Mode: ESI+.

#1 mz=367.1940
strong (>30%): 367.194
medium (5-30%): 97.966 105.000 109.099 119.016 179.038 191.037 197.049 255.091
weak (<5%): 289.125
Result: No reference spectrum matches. No confident formula. Observed at 10.8 min.

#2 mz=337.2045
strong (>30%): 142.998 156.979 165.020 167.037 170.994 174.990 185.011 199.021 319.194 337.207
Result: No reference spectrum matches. No confident formula. Neutral losses: H2O to 319.194. Observed at 11.0 min.

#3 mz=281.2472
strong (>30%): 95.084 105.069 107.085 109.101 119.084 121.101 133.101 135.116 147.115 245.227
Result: Ion C18H33O2+, likely [M+H]+ of C18H32O2; structure open. (p = 0.81). Observed at 11.0 min.
Peaks:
- 245.227 C18H29+ (loss of 2 H2O)
- 147.115 C11H15+
- 135.116 C10H15+
- 133.101 C10H13+
- 121.101 C9H13+
- 119.084 C9H11+
- 109.101 C8H13+
- 107.085 C8H11+
- 105.069 C8H9+
- 95.084 C7H11+

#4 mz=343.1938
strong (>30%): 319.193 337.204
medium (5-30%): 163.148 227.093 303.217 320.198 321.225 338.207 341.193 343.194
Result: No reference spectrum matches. No confident formula. Fragments with one fitting formula: 163.148 C12H19+. Observed at 11.0 min.

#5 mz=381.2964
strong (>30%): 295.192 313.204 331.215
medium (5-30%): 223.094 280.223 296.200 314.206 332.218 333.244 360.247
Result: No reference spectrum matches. No confident formula. Observed at 11.4 min.

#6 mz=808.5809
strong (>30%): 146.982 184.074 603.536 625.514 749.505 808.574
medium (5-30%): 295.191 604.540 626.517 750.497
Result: Tentative composition C44H84NNaO8P+. Class: Glycerophospholipids. A better scan would help confirm this. (p = 0.77). Observed at 11.6 min.
Peaks:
- 808.574 C44H84NNaO8P+ precursor
- 750.497 C40H74NNaO8P+ (loss of C4H10)
- 749.505 C41H75NaO8P+ (loss of C3H9N)
- 146.982 C2H5NaO4P+

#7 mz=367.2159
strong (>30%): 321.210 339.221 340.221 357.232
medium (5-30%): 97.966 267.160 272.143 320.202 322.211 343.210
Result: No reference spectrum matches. No confident formula. Neutral losses: CO to 339.221, CH2O2 to 321.210. Observed at 11.7 min.

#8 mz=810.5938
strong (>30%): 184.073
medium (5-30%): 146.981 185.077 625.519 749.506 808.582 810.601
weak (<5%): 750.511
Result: Likely the lipid PC 38:4 (C46H84NO8P, [M+H]+). A better scan would help confirm this. (p = 0.74). Observed at 12.2 min.

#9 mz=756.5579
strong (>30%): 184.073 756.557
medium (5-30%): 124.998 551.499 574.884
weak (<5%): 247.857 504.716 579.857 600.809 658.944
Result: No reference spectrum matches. Candidate ion formulas, none certain: C40H79NNaO10+ 0.08. Observed at 12.4 min.

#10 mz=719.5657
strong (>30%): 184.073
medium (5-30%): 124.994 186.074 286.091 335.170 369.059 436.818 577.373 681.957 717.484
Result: Tentative composition C39H80N2O7P+. A better scan would help confirm this. (p = 0.63). Observed at 12.5 min.
Peaks:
- 335.170 C14H28N2O5P+
- 184.073 C5H15NO4P+

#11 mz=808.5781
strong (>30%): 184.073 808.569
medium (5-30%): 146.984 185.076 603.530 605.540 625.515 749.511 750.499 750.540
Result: Tentative composition C44H84NNaO8P+. Class: Glycerophospholipids. (p = 0.66). Observed at 12.5 min.
Peaks:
- 750.499 C40H74NNaO8P+ (loss of C4H10)
- 146.984 C4H4O4P+

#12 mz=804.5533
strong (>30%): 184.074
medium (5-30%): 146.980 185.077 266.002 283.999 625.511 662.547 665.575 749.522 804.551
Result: Ion C46H79NO8P+, likely [M+H]+ of C46H78NO8P; structure open. Class: Glycerophospholipids. (p = 0.84). Observed at 12.7 min.
Peaks:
- 804.551 C46H79NO8P+ precursor
- 184.074 C12H10NO+

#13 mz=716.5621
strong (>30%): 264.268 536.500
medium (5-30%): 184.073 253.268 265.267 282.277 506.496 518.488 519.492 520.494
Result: A weak lead: HexCer 34:1;O3, C40H77NO9, [M+H]+. (p = 0.64). Observed at 12.8 min.
Peaks:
- 536.500 C34H66NO3+
- 520.494 C38H64+•
- 519.492 C38H63+
- 518.488 C34H64NO2+
- 282.277 C18H36NO+
- 264.268 C18H34N+
- 184.073 C12H10NO+

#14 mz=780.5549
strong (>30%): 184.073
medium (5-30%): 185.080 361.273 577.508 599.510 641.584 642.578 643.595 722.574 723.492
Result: Ion C44H79NO8P+, likely [M+H]+ of C44H78NO8P; structure open. Class: Glycerophospholipids. (p = 0.95). Observed at 12.9 min.
Peaks:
- 723.492 C41H72O8P+ (loss of C3H7N)
- 643.595 C43H79O3+
- 642.578 C42H76NO3+
- 641.584 C43H77O3+
- 599.510 C36H72O4P+
- 361.273 C23H37O3+
- 185.080 C9H13O4+
- 184.073 C5H15NO4P+

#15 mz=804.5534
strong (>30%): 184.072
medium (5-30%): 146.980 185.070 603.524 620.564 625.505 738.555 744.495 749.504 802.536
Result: Ion C46H79NO8P+, likely [M+H]+ of C46H78NO8P; structure open. Class: Glycerophospholipids. (p = 0.76). Observed at 12.9 min.
Peaks:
- 749.504 C43H74O8P+ (loss of C3H5N)
- 744.495 C43H71NO7P+ (loss of C3H8O)
- 184.072 C5H15NO4P+

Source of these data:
Sample origin: Mus musculus
Mass spectrometer: maXis
Preparation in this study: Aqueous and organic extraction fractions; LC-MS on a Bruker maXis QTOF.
Extract: aqueous
Project: Mouse dataset
